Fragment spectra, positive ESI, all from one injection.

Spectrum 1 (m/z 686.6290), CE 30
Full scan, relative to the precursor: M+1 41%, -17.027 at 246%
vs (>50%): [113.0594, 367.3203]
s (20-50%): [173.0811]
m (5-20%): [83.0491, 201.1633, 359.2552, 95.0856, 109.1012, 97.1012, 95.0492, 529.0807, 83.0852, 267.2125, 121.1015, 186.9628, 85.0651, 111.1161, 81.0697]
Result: Tentative composition C41H84NO6+. tR 971 s.
Annotated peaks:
- 81.0697: C6H9+
- 83.0491: C5H7O+
- 83.0852: C6H11+
- 85.0651: C5H9O+
- 95.0492: C6H7O+
- 95.0856: C7H11+
- 97.1012: C7H13+
- 109.1012: C8H13+
- 111.1161: C8H15+
- 113.0594: C6H9O2+
- 121.1015: C9H13+
- 173.0811: C8H13O4+
- 201.1633: C15H21+
- 367.3203: C23H43O3+

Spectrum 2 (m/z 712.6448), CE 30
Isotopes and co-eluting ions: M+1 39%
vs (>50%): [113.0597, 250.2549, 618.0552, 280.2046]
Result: Tentative composition C43H86NO6+. tR 971 s.
Annotated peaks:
- 113.0597: C6H9O2+
- 280.2046: C20H26N+

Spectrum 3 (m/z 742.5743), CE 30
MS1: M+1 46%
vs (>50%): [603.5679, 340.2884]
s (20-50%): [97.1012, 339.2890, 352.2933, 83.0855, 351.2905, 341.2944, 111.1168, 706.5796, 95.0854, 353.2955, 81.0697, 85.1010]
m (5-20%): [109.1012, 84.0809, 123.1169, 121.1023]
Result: Tentative composition C42H81NO7P+. tR 972 s.
Annotated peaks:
- 81.0697: C6H9+
- 83.0855: C6H11+
- 84.0809: C5H10N+
- 85.1010: C6H13+
- 95.0854: C7H11+
- 97.1012: C7H13+
- 109.1012: C8H13+
- 111.1168: C8H15+
- 123.1169: C9H15+
- 339.2890: C21H39O3+
- 351.2905: C25H37N+•

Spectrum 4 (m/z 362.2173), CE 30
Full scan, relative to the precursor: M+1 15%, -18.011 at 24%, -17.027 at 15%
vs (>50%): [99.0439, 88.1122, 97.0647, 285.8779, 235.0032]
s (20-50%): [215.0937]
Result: The ion is C17H32NO7+. This scan alone may not settle the call. tR 972 s.
Annotated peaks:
- 97.0647: C6H9O+
- 99.0439: C5H7O2+

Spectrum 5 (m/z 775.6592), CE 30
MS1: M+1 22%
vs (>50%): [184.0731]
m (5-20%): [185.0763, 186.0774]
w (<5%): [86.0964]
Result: Tentatively the lipid SM 39:1;O2 (C44H89N2O6P, [M+H]+). What was isolated is the M+2 isotope of that ion. tR 972 s.

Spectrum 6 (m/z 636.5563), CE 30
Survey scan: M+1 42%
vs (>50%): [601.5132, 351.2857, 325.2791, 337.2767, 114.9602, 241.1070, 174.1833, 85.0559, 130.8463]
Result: Tentative composition C39H74NO5+. Some main peaks are unassigned, so the spectrum may be mixed. tR 972 s.

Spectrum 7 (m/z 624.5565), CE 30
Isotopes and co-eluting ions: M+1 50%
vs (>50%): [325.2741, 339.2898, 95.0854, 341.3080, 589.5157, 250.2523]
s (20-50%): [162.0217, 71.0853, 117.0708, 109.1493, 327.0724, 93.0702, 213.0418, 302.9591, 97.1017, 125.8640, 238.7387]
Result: The ion is C38H74NO5+. tR 972 s.

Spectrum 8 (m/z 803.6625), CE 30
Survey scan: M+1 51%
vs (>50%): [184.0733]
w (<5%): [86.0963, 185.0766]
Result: Tentative composition C45H92N2O7P+. tR 973 s.
Annotated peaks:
- 184.0733: C5H15NO4P+

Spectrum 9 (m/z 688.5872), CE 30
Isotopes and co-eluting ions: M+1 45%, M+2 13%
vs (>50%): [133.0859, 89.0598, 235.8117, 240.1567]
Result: Tentative composition C43H78NO5+. tR 973 s.

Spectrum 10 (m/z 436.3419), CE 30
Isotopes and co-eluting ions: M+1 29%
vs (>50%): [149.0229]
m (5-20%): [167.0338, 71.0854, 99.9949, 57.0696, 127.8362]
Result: Ion C26H46NO4+, likely [M+NH4]+ of C26H42O4; structure open. Class: Benzene and substituted derivatives. tR 973 s.
Annotated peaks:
- 57.0696: C4H9+
- 71.0854: C5H11+
- 149.0229: C8H5O3+
- 167.0338: C8H7O4+
Candidates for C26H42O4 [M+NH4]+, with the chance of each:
- Dinonyl phthalate, CCCCCCCCCOC(=O)c1ccccc1C(=O)OCCCCCCCCC (11%)
- Octyl decyl phthalate, CCCCCCCCCCOC(=O)c1ccccc1C(=O)OCCCCCCCC (5%)
- 1-O-heptyl 2-O-undecyl benzene-1,2-dicarboxylate, CCCCCCCCCCCOC(=O)c1ccccc1C(=O)OCCCCCCC (4%)
- bis(2-ethylheptyl) benzene-1,2-dicarboxylate, CCCCCC(CC)COC(=O)c1ccccc1C(=O)OCC(CC)CCCCC (3%)
- other (77%)

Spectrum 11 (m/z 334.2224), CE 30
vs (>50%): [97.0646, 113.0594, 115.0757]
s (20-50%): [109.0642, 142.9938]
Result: Tentative composition C16H32NO6+. The spectrum may be mixed. tR 973 s.
Annotated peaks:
- 97.0646: C6H9O+
- 109.0642: C7H9O+
- 113.0594: C6H9O2+
- 115.0757: C6H11O2+

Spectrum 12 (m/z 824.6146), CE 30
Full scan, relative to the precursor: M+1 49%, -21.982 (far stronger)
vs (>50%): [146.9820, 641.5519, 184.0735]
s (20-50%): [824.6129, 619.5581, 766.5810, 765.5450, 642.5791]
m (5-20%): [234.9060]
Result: Probably PC 37:1, C45H88NO8P, as [M+Na]+. tR 973 s.
Annotated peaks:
- 146.9820: C2H5NaO4P+
- 824.6129: C45H88NNaO8P+ precursor

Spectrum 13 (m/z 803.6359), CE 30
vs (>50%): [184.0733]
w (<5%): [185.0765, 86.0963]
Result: Probably PC 37:1, C45H88NO8P, as [M+H]+. What was isolated is the M+1 isotope of that ion. The spectrum may be mixed. tR 974 s.

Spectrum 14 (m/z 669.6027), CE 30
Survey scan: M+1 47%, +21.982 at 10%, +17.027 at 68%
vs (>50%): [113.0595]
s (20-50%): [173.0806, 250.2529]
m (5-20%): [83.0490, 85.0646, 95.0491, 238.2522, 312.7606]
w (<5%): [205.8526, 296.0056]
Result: Ion C41H81O6+, likely [M+H]+ of C41H80O6; structure open. tR 974 s.
Annotated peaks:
- 83.0490: C5H7O+
- 85.0646: C5H9O+
- 95.0491: C6H7O+
- 113.0595: C6H9O2+
- 173.0806: C8H13O4+

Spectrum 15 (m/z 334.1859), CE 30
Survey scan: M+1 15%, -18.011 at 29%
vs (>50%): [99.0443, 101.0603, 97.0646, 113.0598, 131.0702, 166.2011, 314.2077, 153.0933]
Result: Tentative composition C15H28NO7+. tR 974 s.
Annotated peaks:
- 97.0646: C6H9O+
- 99.0443: C5H7O2+
- 101.0603: C5H9O2+
- 113.0598: C6H9O2+
- 131.0702: C6H11O3+

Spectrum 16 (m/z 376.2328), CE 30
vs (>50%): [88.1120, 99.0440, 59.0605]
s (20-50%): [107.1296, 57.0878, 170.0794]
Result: Tentative composition C18H34NO7+. This scan alone may not settle the call. Some main peaks are unassigned, so the spectrum may be mixed. The spectrum may be mixed. tR 974 s.

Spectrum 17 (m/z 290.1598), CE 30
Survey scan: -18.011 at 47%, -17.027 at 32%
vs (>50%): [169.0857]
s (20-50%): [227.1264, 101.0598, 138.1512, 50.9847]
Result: The ion is C13H24NO6+. This scan alone may not settle the call. tR 975 s.
Annotated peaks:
- 101.0598: C5H9O2+
- 169.0857: C9H13O3+
- 227.1264: C12H19O4+ loss of CH5NO2

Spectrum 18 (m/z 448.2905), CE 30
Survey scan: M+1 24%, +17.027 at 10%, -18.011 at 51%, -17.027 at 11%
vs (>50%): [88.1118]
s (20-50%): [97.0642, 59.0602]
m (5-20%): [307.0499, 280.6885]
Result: By mass alone: 97.0642 C6H9O+, 88.1118 C5H14N+, 59.0602 C2H7N2+. tR 975 s.

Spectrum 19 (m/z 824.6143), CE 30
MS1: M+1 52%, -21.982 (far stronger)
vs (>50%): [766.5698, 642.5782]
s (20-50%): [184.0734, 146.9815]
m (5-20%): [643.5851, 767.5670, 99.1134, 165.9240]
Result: Probably PC 37:1, C45H88NO8P, as [M+Na]+. This scan alone may not settle the call. tR 975 s.
Annotated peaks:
- 146.9815: C2H5NaO4P+
- 642.5782: C40H77NNaO3+
- 766.5698: C42H82NNaO7P+ loss of C3H6O

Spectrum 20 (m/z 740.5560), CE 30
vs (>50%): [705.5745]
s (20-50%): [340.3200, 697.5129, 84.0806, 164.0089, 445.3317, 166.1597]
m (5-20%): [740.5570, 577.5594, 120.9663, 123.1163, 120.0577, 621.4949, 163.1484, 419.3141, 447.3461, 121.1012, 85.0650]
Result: By mass alone: 123.1163 C9H15+, 121.1012 C9H13+, 85.0650 C5H9O+, 84.0806 C5H10N+. Possible markers: 84.0806 (lysine or pipecolate immonium). The spectrum may be mixed. tR 975 s.

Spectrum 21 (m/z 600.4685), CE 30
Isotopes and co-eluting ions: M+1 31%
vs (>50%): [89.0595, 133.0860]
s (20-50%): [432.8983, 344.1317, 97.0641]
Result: Tentatively Polidocanol, CCCCCCCCCCCCOCCOCCOCCOCCOCCOCCOCCOCCOCCO or a related isomer (C30H62O10, [M+NH4]+). tR 975 s.
Annotated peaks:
- 89.0595: C4H9O2+
- 97.0641: C6H9O+
- 133.0860: C6H13O3+
Candidates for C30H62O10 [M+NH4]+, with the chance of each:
- Polidocanol, CCCCCCCCCCCCOCCOCCOCCOCCOCCOCCOCCOCCOCCO (32%)
- CCCCCCOCCOCCOCCOCCOCCOCCOCCOCCOCCOCCCCCC (4%)
- CCCCCCCOCCOCCOCCOCCOCCOCCOCCOCCOCCOCCCCC (4%)
- other (60%)

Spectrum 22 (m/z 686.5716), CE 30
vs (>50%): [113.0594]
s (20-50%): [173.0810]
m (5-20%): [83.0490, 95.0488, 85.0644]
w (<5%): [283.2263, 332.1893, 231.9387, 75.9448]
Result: Tentative composition C43H76NO5+. The spectrum may be mixed. tR 976 s.
Annotated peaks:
- 83.0490: C5H7O+
- 85.0644: C5H9O+
- 95.0488: C6H7O+
- 113.0594: C6H9O2+
- 173.0810: C8H13O4+
- 283.2263: C17H31O3+

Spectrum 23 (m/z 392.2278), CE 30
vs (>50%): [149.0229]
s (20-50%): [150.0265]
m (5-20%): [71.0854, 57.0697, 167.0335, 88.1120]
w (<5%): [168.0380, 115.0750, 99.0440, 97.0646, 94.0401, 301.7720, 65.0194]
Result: Tentative composition C18H34NO8+. The call may need more than this one scan. The spectrum may be mixed. tR 976 s.
Annotated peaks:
- 57.0697: C4H9+
- 71.0854: C5H11+
- 115.0750: C6H11O2+
- 149.0229: C8H5O3+
- 167.0335: C8H7O4+

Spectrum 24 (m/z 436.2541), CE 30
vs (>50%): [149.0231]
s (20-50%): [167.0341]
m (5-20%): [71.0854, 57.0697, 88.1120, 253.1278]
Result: By mass alone: 88.1120 C5H14N+, 71.0854 C5H11+, 57.0697 C4H9+. The spectrum may be mixed. tR 976 s.

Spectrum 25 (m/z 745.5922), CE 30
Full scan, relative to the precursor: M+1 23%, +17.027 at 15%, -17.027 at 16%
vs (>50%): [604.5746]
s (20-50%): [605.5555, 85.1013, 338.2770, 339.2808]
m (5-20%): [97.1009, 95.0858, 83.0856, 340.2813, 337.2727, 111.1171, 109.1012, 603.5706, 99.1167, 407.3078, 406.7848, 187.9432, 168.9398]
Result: The ion is C42H83NO7P+. What was isolated is the M+1 isotope of that ion. tR 976 s.

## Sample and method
Source: Caenorhabditis elegans
MS platform: Thermo Orbitrap ID-X Tribrid
Medium: NGM plates with OP50, 51 mM NaCl
Method: positive mode lipidomics, C18
Time: day 1 adult
Genotype: wild type
Material: whole worms (day 1 adults)
Sample metadata: sample source: C.Elegans tissue
Project: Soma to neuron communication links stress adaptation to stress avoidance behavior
